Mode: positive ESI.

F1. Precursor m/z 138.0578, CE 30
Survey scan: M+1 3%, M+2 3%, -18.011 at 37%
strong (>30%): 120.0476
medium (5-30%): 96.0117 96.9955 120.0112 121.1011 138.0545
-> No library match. Candidate ion formulas, none certain: C4H12NO2S+, score 0.77. Top candidate: [M+H]+ of C4H11NO2S. Assuming C4H12NO2S+: main product ions: 120.0476 C4H10NOS+, 96.0117 CH6NO2S+. Precursor loses H2O to 120.0476. Eluted at 13.7 min.

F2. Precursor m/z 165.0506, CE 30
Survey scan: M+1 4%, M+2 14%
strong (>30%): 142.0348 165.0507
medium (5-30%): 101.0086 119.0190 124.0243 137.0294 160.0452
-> Reads as magnesium adduct ion (MgC6H9N2O2+). Eluted at 13.7 min.

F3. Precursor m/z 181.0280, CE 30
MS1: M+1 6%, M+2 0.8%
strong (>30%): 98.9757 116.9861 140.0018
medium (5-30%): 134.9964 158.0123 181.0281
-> Reads as calcium adduct ion (CaC6H9N2O2+). Eluted at 13.7 min.

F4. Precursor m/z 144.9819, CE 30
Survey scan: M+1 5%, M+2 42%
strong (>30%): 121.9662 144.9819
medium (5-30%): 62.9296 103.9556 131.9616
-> Likely inorganic or metal-containing ion. Eluted at 13.7 min.

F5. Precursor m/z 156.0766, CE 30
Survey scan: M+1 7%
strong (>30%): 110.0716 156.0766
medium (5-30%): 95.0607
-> Likely histidine, NC(Cc1c[nH]cn1)C(=O)O (C6H9N3O2, [M+H]+). Class: Carboxylic acids and derivatives. Eluted at 13.7 min.
Assigned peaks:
  156.0766 C6H10N3O2+ precursor
  110.0716 C5H8N3+ histidine immonium
  95.0607 C5H7N2+ loss of CH3NO2
Candidates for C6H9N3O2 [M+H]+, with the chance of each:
  histidine, NC(Cc1c[nH]cn1)C(=O)O, p=0.73
  none of these, p=0.27

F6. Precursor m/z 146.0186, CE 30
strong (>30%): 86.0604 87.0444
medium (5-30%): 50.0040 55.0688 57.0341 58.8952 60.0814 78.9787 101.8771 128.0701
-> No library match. No formula scored well. The spectrum may be mixed. Eluted at 13.7 min.

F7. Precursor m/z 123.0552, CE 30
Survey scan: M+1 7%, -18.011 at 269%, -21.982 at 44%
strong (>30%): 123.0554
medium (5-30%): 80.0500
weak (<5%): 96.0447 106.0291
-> Tentatively Nicotinamide, NC(=O)c1cccnc1 (C6H6N2O, [M+H]+). Class: Pyridines and derivatives. Eluted at 13.7 min.
Assigned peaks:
  123.0554 C6H7N2O+ precursor
  106.0291 C6H4NO+ loss of NH3
  96.0447 C5H6NO+ loss of HCN
  80.0500 C5H6N+ loss of HNCO
Candidates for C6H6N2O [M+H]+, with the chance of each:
  Nicotinamide, NC(=O)c1cccnc1, p=0.64
  none of these, p=0.36

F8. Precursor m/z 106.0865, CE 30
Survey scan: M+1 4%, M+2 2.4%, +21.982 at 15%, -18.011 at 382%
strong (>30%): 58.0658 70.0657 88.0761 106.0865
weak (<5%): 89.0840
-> Tentatively Diethanolamine, OCCNCCO (C4H11NO2, [M+H]+). Eluted at 13.7 min.
Assigned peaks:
  106.0865 C4H12NO2+ precursor
  88.0761 C4H10NO+ loss of H2O
  70.0657 C4H8N+ loss of 2 H2O
  58.0658 C3H8N+ loss of CH4O2
Candidates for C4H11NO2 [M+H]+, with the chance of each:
  Diethanolamine, OCCNCCO, p=0.62
  none of these, p=0.38

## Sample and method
Organism or sample type: Mus musculus
Acquired on: Thermo Q Exactive HF-X Orbitrap
Study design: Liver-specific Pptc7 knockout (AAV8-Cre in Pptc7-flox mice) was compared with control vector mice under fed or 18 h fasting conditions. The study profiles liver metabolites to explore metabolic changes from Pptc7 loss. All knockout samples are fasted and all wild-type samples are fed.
Sample: extract: acetonitrile/methanol/water 4/4/2; treatment: fed (control); material: Liver; method: HILIC positive mode; genotype: wild type
Title: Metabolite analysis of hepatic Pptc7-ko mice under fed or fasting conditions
